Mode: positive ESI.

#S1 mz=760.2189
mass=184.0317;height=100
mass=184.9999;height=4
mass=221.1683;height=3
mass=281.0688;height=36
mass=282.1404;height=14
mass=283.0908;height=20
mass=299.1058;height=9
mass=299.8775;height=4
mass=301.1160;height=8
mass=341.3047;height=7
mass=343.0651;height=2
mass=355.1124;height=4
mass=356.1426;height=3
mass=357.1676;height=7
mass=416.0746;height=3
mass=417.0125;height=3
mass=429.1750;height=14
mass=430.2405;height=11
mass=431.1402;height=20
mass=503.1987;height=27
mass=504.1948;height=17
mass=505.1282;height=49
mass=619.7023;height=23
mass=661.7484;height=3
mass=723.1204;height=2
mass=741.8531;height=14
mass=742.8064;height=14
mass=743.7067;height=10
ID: Reads as siloxane background ion. This scan alone may not settle the call. Estimated probability 0.93. Retention time: 23.0 min.

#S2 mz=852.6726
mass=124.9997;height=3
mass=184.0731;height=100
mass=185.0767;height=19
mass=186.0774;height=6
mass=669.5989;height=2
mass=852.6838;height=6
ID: Probably PC O-42:5, C50H92NO7P, as [M+H]+. What was isolated is the M+2 isotope of that ion. Estimated probability 0.74. Retention time: 23.0 min.

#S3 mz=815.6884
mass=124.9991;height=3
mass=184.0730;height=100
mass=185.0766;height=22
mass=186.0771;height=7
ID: Probably SM 42:2;O2, C47H93N2O6P, as [M+H]+. What was isolated is the M+2 isotope of that ion. Estimated probability 0.79. Retention time: 23.0 min.

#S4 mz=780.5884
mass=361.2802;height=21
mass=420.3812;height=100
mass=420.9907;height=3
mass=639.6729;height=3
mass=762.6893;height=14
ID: Ion formula probably C45H83NO7P+. This scan alone may not settle the call. Estimated probability 0.80. Retention time: 23.1 min.
Peaks: m/z 420.3812 C27H50NO2+

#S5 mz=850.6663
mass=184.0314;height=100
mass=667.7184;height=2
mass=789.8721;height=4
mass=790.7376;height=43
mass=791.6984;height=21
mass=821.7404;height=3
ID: Tentatively the lipid PC 42:3 (C50H94NO8P, [M+H-H2O]+). This scan alone may not settle the call. Estimated probability 0.67. Retention time: 23.1 min.

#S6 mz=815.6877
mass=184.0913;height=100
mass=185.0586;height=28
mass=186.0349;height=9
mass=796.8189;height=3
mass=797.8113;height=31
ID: Ion formula probably C47H94N2O6P+. What was isolated is the M+2 isotope of that ion. Retention time: 23.2 min.

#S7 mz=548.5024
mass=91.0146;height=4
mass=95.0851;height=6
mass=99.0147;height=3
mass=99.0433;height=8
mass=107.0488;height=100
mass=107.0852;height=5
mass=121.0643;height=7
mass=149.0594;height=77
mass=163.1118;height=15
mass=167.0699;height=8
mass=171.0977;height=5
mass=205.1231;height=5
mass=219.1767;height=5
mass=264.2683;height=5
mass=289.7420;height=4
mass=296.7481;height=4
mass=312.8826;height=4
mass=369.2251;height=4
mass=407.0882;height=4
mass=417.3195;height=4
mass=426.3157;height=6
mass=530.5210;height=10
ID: Likely Irganox 1076, CCCCCCCCCCCCCCCCCCOC(=O)CCc1cc(C(C)(C)C)c(O)c(C(C)(C)C)c1 or a close isomer (C35H62O3, [M+NH4]+). Likely class: Fatty Acyls. Estimated probability 0.77. Retention time: 23.5 min.
Candidates for C35H62O3 [M+NH4]+, with the chance of each: 0.38 Irganox 1076, CCCCCCCCCCCCCCCCCCOC(=O)CCc1cc(C(C)(C)C)c(O)c(C(C)(C)C)c1 | 0.13 docosyl 3-(3-tert-butyl-4-hydroxyphenyl)propanoate, CCCCCCCCCCCCCCCCCCCCCCOC(=O)CCc1ccc(O)c(C(C)(C)C)c1 | 0.07 hexacosyl 3-(4-hydroxyphenyl)propanoate, CCCCCCCCCCCCCCCCCCCCCCCCCCOC(=O)CCc1ccc(O)cc1 | 0.04 CCCCCCCCCCCCCCC(CCC)OC(=O)CCc1cc(C(C)(C)C)c(O)c(C(C)(C)C)c1 | 0.04 CCCCCCCCCCCC(CCCCCC)OC(=O)CCc1cc(C(C)(C)C)c(O)c(C(C)(C)C)c1 | 0.34 none of these
Peaks: m/z 264.2683 C18H34N+ | m/z 167.0699 C9H11O3+ | m/z 163.1118 C11H15O+ | m/z 149.0594 C9H9O2+ | m/z 121.0643 C8H9O+ | m/z 107.0852 C8H11+ | m/z 107.0488 C7H7O+ | m/z 99.0433 C5H7O2+ | m/z 95.0851 C7H11+

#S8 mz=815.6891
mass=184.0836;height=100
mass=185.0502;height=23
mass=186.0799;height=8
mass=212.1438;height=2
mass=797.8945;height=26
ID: Tentatively the lipid SM 42:2;O2 (C47H93N2O6P, [M+H]+). What was isolated is the M+2 isotope of that ion. Estimated probability 0.53. Retention time: 23.5 min.

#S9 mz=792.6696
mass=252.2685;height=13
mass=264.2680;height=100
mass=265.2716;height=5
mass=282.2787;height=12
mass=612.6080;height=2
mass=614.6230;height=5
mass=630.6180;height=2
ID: Probably HexCer 42:2;O2, C48H91NO8, as [M+H-H2O]+. Estimated probability 0.82. Retention time: 23.5 min.
Peaks: m/z 614.6230 C42H80NO+ (loss of C6H10O6) | m/z 282.2787 C18H36NO+ | m/z 264.2680 C18H34N+ | m/z 252.2685 C17H34N+

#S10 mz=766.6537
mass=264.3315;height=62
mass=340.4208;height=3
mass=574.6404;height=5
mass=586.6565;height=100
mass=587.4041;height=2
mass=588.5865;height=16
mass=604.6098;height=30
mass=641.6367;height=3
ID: The ion is C46H88NO7+. This scan alone may not settle the call. Retention time: 23.6 min.

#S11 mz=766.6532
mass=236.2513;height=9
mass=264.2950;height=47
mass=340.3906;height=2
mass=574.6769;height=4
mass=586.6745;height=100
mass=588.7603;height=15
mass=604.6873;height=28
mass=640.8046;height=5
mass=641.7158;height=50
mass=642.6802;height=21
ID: The ion is C46H88NO7+. This scan alone may not settle the call. Much of the strong signal is not assigned to this ion. Retention time: 23.7 min.

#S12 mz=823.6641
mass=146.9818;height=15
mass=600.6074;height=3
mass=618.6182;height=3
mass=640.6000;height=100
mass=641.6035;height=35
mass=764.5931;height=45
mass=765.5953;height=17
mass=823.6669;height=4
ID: Likely formula C46H93N2O6P ([M+Na]+, ion C46H93N2NaO6P+). Likely class: Sphingolipids. Estimated probability 0.90. Retention time: 23.7 min.
Peaks: m/z 823.6669 C46H93N2NaO6P+ precursor | m/z 764.5931 C43H84NNaO6P+ (loss of C3H9N) | m/z 146.9818 C2H5NaO4P+

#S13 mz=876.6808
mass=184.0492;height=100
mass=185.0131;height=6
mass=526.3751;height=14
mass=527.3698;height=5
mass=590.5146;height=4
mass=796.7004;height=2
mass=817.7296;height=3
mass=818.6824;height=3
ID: Ion formula probably C52H95NO7P+. This scan alone may not settle the call. Estimated probability 0.79. Retention time: 23.8 min.

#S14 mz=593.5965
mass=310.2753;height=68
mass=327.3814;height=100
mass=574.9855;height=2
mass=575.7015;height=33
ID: Ion formula probably C38H77N2O2+. This scan alone may not settle the call. Much of the strong signal is not assigned to this ion. Retention time: 24.0 min.

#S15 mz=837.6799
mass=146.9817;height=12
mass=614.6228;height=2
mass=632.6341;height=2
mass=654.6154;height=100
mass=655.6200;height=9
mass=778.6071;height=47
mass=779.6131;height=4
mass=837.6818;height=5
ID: Probably SM 42:1;O2, C47H95N2O6P, as [M+Na]+. Estimated probability 0.82. Retention time: 24.1 min.
Peaks: m/z 837.6818 C47H95N2NaO6P+ precursor | m/z 778.6071 C44H86NNaO6P+ (loss of C3H9N) | m/z 146.9817 C2H5NaO4P+

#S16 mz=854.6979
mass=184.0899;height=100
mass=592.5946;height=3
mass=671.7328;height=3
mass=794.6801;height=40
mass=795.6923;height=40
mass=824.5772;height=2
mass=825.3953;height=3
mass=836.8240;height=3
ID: Ion formula probably C50H97NO7P+. This scan alone may not settle the call. Retention time: 24.2 min.

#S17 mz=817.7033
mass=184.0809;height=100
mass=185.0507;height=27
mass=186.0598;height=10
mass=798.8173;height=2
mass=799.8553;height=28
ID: Ion formula probably C47H96N2O6P+. What was isolated is the M+2 isotope of that ion. Retention time: 24.3 min.

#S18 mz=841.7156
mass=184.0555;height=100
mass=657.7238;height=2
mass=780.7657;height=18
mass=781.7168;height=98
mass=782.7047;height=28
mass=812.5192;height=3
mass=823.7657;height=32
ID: Ion formula probably C49H98N2O6P+. This scan alone may not settle the call. Retention time: 24.4 min.

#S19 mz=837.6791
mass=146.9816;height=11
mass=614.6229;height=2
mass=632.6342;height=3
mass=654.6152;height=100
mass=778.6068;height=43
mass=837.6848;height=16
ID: Probably SM 42:1;O2, C47H95N2O6P, as [M+Na]+. Estimated probability 0.83. Retention time: 24.4 min.
Peaks: m/z 837.6848 C47H95N2NaO6P+ precursor | m/z 778.6068 C44H86NNaO6P+ (loss of C3H9N) | m/z 146.9816 C2H5NaO4P+

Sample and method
Sample origin: Homo sapiens
MS platform: LTQ Velos ETD
This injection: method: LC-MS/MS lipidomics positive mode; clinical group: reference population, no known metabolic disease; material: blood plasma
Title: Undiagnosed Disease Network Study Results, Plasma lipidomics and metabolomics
